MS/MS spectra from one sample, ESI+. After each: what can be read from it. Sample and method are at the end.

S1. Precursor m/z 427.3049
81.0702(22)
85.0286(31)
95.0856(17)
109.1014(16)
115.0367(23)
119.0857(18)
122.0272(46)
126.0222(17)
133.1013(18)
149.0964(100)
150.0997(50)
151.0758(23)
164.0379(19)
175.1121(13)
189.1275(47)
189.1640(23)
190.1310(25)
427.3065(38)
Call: Likely formula C22H44O6 ([M+Na]+, ion C22H44NaO6+). This scan alone may not settle the call. tR 5.2 min.
Peaks:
  81.0702 = C6H9+
  85.0286 = C4H5O2+
  95.0856 = C7H11+
  109.1014 = C8H13+
  115.0367 = C3H8NaO3+
  119.0857 = C9H11+
  133.1013 = C10H13+
  149.0964 = C10H13O+
  151.0758 = C9H11O2+
  175.1121 = C12H15O+
  189.1275 = C13H17O+
  189.1640 = C14H21+
  427.3065 = C22H44NaO6+ precursor

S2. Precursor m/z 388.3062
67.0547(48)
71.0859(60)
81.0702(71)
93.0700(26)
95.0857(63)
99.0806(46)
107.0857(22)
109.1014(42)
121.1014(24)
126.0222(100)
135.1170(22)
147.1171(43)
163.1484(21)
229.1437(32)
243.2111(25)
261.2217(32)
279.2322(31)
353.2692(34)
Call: Ion formula C21H42NO5+; adduct and structure open. tR 5.3 min.
Peaks:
  67.0547 = C5H7+
  71.0859 = C5H11+
  81.0702 = C6H9+
  93.0700 = C7H9+
  95.0857 = C7H11+
  99.0806 = C6H11O+
  107.0857 = C8H11+
  109.1014 = C8H13+
  135.1170 = C10H15+
  147.1171 = C11H15+
  163.1484 = C12H19+
  229.1437 = C12H21O4+ loss of C9H21NO
  243.2111 = C18H27+ loss of C3H15NO5
  261.2217 = C18H29O+ loss of C3H13NO4
  279.2322 = C18H31O2+ loss of C3H11NO3
  353.2692 = C21H37O4+ loss of H2O + NH3

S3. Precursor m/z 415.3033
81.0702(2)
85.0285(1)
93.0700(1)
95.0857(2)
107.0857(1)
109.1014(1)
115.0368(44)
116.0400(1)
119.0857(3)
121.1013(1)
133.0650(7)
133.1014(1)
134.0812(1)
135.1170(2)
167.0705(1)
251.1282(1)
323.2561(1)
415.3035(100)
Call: Likely formula C21H44O6 ([M+Na]+, ion C21H44NaO6+). This scan alone may not settle the call. tR 5.3 min.
Peaks:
  81.0702 = C6H9+
  95.0857 = C7H11+
  115.0368 = C3H8NaO3+
  119.0857 = C9H11+
  133.0650 = C9H9O+
  415.3035 = C21H44NaO6+ precursor

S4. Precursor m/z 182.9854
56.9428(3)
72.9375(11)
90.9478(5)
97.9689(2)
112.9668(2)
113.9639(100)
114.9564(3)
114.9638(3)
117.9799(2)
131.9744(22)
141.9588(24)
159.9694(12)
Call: Likely inorganic or metal-containing ion. tR 5.4 min.

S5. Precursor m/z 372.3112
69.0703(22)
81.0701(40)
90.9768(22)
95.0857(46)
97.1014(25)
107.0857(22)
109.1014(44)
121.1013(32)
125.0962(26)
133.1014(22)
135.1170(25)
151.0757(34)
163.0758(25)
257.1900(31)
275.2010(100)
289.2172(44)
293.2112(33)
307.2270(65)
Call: Likely formula C21H38O4 ([M+NH4]+, ion C21H42NO4+). This scan alone may not settle the call. tR 5.4 min.
Peaks:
  69.0703 = C5H9+
  81.0701 = C6H9+
  95.0857 = C7H11+
  97.1014 = C7H13+
  107.0857 = C8H11+
  109.1014 = C8H13+
  125.0962 = C8H13O+
  133.1014 = C10H13+
  135.1170 = C10H15+
  151.0757 = C9H11O2+
  163.0758 = C10H11O2+

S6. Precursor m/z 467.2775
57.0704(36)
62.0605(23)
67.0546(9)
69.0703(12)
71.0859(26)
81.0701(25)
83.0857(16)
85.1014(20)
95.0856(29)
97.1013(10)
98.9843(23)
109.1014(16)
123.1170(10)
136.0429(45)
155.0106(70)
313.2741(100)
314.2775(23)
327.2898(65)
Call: Ion formula probably C22H44O8P+. tR 5.3 min.
Peaks:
  57.0704 = C4H9+
  67.0546 = C5H7+
  69.0703 = C5H9+
  71.0859 = C5H11+
  81.0701 = C6H9+
  83.0857 = C6H11+
  85.1014 = C6H13+
  95.0856 = C7H11+
  97.1013 = C7H13+
  98.9843 = H4O4P+
  109.1014 = C8H13+
  123.1170 = C9H15+
  155.0106 = C3H8O5P+
  313.2741 = C19H37O3+ loss of C3H7O5P
  327.2898 = C20H39O3+ loss of C2H5O5P

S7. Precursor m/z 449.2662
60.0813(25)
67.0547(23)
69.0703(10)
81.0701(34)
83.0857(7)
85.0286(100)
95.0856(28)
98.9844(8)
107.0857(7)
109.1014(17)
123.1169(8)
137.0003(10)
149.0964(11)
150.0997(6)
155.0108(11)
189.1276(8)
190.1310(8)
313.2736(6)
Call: Ion formula probably C22H42O7P+. Another ion of the same compound would help confirm this. tR 5.3 min.
Peaks:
  67.0547 = C5H7+
  69.0703 = C5H9+
  81.0701 = C6H9+
  83.0857 = C6H11+
  85.0286 = C4H5O2+
  95.0856 = C7H11+
  98.9844 = H4O4P+
  107.0857 = C8H11+
  109.1014 = C8H13+
  123.1169 = C9H15+
  137.0003 = C3H6O4P+
  149.0964 = C10H13O+
  155.0108 = C3H8O5P+
  189.1276 = C13H17O+
  313.2736 = C19H37O3+ loss of C3H5O4P

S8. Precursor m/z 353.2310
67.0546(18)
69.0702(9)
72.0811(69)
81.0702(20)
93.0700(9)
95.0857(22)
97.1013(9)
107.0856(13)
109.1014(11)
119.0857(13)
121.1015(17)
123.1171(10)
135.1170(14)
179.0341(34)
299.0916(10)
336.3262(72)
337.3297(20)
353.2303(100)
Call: Ion formula probably C18H34NaO5+. Another ion of the same compound would help confirm this. tR 5.1 min.

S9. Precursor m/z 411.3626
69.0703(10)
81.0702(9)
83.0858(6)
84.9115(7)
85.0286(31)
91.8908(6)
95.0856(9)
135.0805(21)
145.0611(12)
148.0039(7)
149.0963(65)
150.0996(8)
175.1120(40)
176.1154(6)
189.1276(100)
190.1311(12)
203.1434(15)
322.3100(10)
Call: [M+H]+ of C29H46O; a weak lead is CC(C)=CCCC(C)CCCC(C)=CCCC1(C)CCc2cc(C)c(C)c(C)c2O1 or something close to it. Class: Prenol lipids. tR 5.2 min.
Ranked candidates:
  CC(C)=CCCC(C)CCCC(C)=CCCC1(C)CCc2cc(C)c(C)c(C)c2O1 as [M+H]+, p=0.09
  CC(C)=CCCC(C)CCCC(C)CCCC1(C)CCc2c(C)c(O)c(C)c(C)c2O1 as [M+H-H2O]+, p=0.06
  CC(C)=CCCC(C)CCCC(C)=CCCC1(C)CCc2c(C)cc(C)c(C)c2O1 as [M+H]+ (in silico), p=0.03
  none of these, p=0.82
Peaks:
  69.0703 = C5H9+
  81.0702 = C6H9+
  83.0858 = C6H11+
  95.0856 = C7H11+
  135.0805 = C9H11O+
  149.0963 = C10H13O+
  175.1120 = C12H15O+
  189.1276 = C13H17O+
  203.1434 = C14H19O+

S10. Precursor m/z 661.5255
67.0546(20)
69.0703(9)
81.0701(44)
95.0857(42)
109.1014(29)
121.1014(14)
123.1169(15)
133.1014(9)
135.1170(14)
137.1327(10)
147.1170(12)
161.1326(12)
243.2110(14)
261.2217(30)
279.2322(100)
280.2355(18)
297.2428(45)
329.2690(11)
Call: Ion formula probably C37H73O9+. Another ion of the same compound would help confirm this. tR 5.3 min.
Peaks:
  67.0546 = C5H7+
  69.0703 = C5H9+
  81.0701 = C6H9+
  95.0857 = C7H11+
  109.1014 = C8H13+
  123.1169 = C9H15+
  133.1014 = C10H13+
  135.1170 = C10H15+
  137.1327 = C10H17+
  147.1170 = C11H15+
  161.1326 = C12H17+
  243.2110 = C18H27+
  261.2217 = C18H29O+
  279.2322 = C18H31O2+
  297.2428 = C18H33O3+
  329.2690 = C19H37O4+

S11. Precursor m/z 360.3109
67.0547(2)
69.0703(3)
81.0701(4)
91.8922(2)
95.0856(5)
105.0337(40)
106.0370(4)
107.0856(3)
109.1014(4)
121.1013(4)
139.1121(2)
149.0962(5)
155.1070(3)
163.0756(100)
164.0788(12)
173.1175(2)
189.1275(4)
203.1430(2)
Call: Ion formula C20H42NO4+; adduct and structure open. Another ion of the same compound would help confirm this. tR 5.2 min.

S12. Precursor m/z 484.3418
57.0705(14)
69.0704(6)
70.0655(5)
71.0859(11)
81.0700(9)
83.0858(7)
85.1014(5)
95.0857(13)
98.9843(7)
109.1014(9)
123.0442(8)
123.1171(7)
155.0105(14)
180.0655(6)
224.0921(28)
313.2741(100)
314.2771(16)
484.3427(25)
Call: Low-mass fragments fit 123.1171 C9H15+, 123.0442 C7H7O2+, 109.1014 C8H13+, 95.0857 C7H11+, 83.0858 C6H11+, 81.0700 C6H9+, 71.0859 C5H11+, 70.0655 C4H8N+, 69.0704 C5H9+, 57.0705 C4H9+. Candidate ion formulas, none certain: C30H46NO4+ 0.29. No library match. tR 5.4 min.

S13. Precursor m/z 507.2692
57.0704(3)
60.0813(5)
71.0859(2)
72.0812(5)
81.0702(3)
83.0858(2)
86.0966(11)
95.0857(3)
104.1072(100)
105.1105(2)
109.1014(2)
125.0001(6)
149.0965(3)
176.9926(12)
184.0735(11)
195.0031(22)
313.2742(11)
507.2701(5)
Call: Low-mass fragments fit 104.1072 C5H14NO+, 86.0966 C5H12N+, 72.0812 C4H10N+. Possible markers: 104.1072 (choline). No confident formula. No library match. tR 5.3 min.

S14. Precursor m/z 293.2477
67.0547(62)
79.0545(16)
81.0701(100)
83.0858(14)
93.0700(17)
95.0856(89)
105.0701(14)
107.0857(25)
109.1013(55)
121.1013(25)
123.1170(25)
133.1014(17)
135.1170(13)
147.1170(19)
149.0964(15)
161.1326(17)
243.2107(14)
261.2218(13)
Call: A weak lead: FA 18:3 methyl ester, C19H32O2, [M+H]+. tR 5.2 min.
Peaks:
  67.0547 = C5H7+
  79.0545 = C6H7+
  81.0701 = C6H9+
  83.0858 = C6H11+
  93.0700 = C7H9+
  95.0856 = C7H11+ loss of C12H22O2
  105.0701 = C8H9+ loss of C11H24O2
  107.0857 = C8H11+ loss of C11H22O2
  109.1013 = C8H13+ loss of C11H20O2
  123.1170 = C9H15+ loss of C10H18O2
  133.1014 = C10H13+ loss of C9H20O2
  135.1170 = C10H15+ loss of C9H18O2
  147.1170 = C11H15+ loss of C8H18O2
  149.0964 = C10H13O+ loss of C9H20O
  161.1326 = C12H17+ loss of C7H16O2
  243.2107 = C18H27+ loss of CH6O2
  261.2218 = C18H29O+ loss of CH4O

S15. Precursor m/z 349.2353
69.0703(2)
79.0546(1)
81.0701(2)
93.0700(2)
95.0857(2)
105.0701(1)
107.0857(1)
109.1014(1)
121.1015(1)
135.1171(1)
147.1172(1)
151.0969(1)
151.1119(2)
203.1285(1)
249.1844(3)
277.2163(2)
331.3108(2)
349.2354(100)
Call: Ion formula probably C19H34NaO4+. This scan alone may not settle the call. tR 5.1 min.
Peaks:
  69.0703 = C5H9+
  79.0546 = C6H7+
  81.0701 = C6H9+
  93.0700 = C7H9+
  95.0857 = C7H11+
  105.0701 = C8H9+
  107.0857 = C8H11+
  109.1014 = C8H13+
  135.1171 = C10H15+
  147.1172 = C11H15+
  151.0969 = C6H15O4+ loss of C13H19Na
  151.1119 = C10H15O+ loss of C9H19NaO3
  203.1285 = C10H19O4+ loss of C9H15Na
  249.1844 = C16H25O2+ loss of C3H9NaO2
  277.2163 = C18H29O2+ loss of CH5NaO2
  349.2354 = C19H34NaO4+ precursor

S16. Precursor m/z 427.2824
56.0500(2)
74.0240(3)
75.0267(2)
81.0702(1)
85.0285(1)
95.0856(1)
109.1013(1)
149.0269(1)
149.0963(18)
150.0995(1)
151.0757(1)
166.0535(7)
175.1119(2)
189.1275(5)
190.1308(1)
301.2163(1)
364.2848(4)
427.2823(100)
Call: Likely formula C25H40O4 ([M+Na]+, ion C25H40NaO4+). This scan alone may not settle the call. tR 5.3 min.
Peaks:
  81.0702 = C6H9+
  85.0285 = C4H5O2+
  95.0856 = C7H11+
  109.1013 = C8H13+
  149.0963 = C10H13O+
  151.0757 = C9H11O2+
  175.1119 = C12H15O+
  189.1275 = C13H17O+
  301.2163 = C20H29O2+ loss of C5H11NaO2
  427.2823 = C25H40NaO4+ precursor

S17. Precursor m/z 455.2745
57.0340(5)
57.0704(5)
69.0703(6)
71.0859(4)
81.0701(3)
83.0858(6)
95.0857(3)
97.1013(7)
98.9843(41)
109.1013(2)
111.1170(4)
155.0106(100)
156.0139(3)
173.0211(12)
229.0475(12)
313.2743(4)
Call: Low-mass fragments fit 97.1013 C7H13+, 83.0858 C6H11+, 69.0703 C5H9+, 57.0704 C4H9+. No confident formula. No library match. tR 5.1 min.

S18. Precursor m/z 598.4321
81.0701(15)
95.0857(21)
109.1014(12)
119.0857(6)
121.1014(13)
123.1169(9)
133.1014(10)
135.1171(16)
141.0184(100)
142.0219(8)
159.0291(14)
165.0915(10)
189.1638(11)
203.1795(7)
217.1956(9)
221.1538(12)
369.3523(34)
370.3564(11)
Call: Ion formula probably C33H60NO8+. tR 5.3 min.
Peaks:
  81.0701 = C6H9+
  95.0857 = C7H11+
  109.1014 = C8H13+
  119.0857 = C9H11+
  123.1169 = C9H15+
  133.1014 = C10H13+
  135.1171 = C10H15+
  141.0184 = C6H5O4+
  159.0291 = C6H7O5+
  165.0915 = C10H13O2+
  189.1638 = C14H21+
  203.1795 = C15H23+
  217.1956 = C16H25+
  221.1538 = C14H21O2+
  369.3523 = C27H45+

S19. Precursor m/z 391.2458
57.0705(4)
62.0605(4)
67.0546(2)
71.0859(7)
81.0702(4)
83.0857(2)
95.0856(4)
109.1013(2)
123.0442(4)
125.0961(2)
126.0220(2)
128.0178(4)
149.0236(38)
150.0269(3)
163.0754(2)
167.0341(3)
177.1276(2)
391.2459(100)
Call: Ion formula probably C21H36NaO5+. tR 5.2 min.
Peaks:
  57.0705 = C4H9+
  67.0546 = C5H7+
  71.0859 = C5H11+
  81.0702 = C6H9+
  83.0857 = C6H11+
  95.0856 = C7H11+
  109.1013 = C8H13+
  123.0442 = C7H7O2+
  125.0961 = C8H13O+
  149.0236 = C8H5O3+
  163.0754 = C10H11O2+
  167.0341 = C8H7O4+
  177.1276 = C12H17O+
  391.2459 = C21H36NaO5+ precursor

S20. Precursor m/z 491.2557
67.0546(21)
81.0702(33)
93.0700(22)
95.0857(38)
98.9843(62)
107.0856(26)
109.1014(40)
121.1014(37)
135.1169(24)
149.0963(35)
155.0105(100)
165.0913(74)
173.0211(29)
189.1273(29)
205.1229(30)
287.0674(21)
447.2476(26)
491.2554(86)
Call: Likely formula C24H40N2O5S ([M+Na]+, ion C24H40N2NaO5S+). Another ion of the same compound would help confirm this. tR 5.3 min.
Peaks:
  67.0546 = C5H7+
  81.0702 = C6H9+
  93.0700 = C7H9+
  95.0857 = C7H11+
  107.0856 = C8H11+
  109.1014 = C8H13+
  135.1169 = C10H15+
  149.0963 = C10H13O+
  165.0913 = C10H13O2+
  173.0211 = C8H6NaO3+
  189.1273 = C13H17O+
  205.1229 = C13H17O2+
  287.0674 = C9H16N2NaO5S+
  491.2554 = C24H40N2NaO5S+ precursor

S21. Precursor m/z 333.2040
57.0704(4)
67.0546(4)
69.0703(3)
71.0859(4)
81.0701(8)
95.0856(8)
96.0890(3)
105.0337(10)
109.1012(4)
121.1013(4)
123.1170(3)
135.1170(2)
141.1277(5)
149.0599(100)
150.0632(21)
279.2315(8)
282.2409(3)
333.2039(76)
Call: Ion formula probably C18H30NaO4+. The call may need more than this one scan. tR 5.2 min.
Peaks:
  71.0859 = C5H11+
  81.0701 = C6H9+
  95.0856 = C7H11+
  105.0337 = C7H5O+
  141.1277 = C9H17O+ loss of C9H13NaO3
  149.0599 = C9H9O2+ loss of C9H21NaO2
  333.2039 = C18H30NaO4+ precursor

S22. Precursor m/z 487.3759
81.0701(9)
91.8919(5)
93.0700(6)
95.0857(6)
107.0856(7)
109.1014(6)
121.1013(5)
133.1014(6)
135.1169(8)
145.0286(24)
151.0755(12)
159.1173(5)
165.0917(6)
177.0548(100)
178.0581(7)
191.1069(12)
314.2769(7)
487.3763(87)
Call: Low-mass fragments fit 165.0917 C10H13O2+, 159.1173 C12H15+, 151.0755 C9H11O2+, 135.1169 C10H15+, 133.1014 C10H13+, 109.1014 C8H13+, 107.0856 C8H11+, 95.0857 C7H11+, 93.0700 C7H9+, 81.0701 C6H9+. No confident formula. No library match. tR 5.1 min.

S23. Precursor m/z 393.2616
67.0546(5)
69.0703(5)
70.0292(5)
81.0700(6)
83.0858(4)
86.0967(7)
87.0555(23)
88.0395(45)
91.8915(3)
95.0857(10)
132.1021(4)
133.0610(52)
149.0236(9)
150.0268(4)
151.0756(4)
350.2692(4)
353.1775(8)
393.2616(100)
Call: Low-mass fragments fit 151.0756 C9H11O2+, 132.1021 C6H14NO2+, 95.0857 C7H11+, 88.0395 C3H6NO2+, 87.0555 C3H7N2O+, 86.0967 C5H12N+, 83.0858 C6H11+, 81.0700 C6H9+, 70.0292 C3H4NO+, 69.0703 C5H9+, 67.0546 C5H7+. Candidate ion formulas, none certain: C19H33N6O3+ 0.21. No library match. tR 5.3 min.

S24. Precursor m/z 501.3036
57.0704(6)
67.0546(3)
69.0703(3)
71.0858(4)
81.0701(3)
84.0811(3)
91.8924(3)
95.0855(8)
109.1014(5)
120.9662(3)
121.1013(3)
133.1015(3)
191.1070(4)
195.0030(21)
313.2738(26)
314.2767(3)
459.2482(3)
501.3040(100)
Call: Low-mass fragments fit 133.1015 C10H13+, 109.1014 C8H13+, 95.0855 C7H11+, 84.0811 C5H10N+, 81.0701 C6H9+, 71.0858 C5H11+, 69.0703 C5H9+, 67.0546 C5H7+, 57.0704 C4H9+. No confident formula. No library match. tR 5.1 min.

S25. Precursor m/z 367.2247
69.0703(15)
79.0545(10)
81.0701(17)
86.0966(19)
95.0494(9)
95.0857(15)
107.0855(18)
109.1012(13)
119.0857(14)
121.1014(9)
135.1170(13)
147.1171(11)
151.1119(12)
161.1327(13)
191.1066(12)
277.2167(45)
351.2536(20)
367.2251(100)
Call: Low-mass fragments fit 161.1327 C12H17+, 151.1119 C10H15O+, 147.1171 C11H15+, 135.1170 C10H15+, 119.0857 C9H11+, 109.1012 C8H13+, 107.0855 C8H11+, 95.0857 C7H11+, 95.0494 C6H7O+, 86.0966 C5H12N+, 81.0701 C6H9+, 79.0545 C6H7+, 69.0703 C5H9+. Possible markers: 86.0966 (leucine or isoleucine immonium). No confident formula. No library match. tR 5.2 min.

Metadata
Organism or sample type: Mus musculus
MS platform: Q Exactive
Method: C18 positive mode DDA Q Exactive
Material: feces
Title: Maternal Infant Mouse Antibiotics
Tags: antibiotics, milk
